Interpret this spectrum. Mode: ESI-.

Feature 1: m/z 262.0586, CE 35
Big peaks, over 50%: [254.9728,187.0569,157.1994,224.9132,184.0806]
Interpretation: The ion is C9H13N2O5S-. What was isolated is the M+1 isotope of that ion. Retention time: 4.4 min.

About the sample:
Species: Vibrio cholerae
MS platform: Thermo Fusion Orbitrap
Material: bacterial cells
Strain: N16961 background
Method: rp neg
Sample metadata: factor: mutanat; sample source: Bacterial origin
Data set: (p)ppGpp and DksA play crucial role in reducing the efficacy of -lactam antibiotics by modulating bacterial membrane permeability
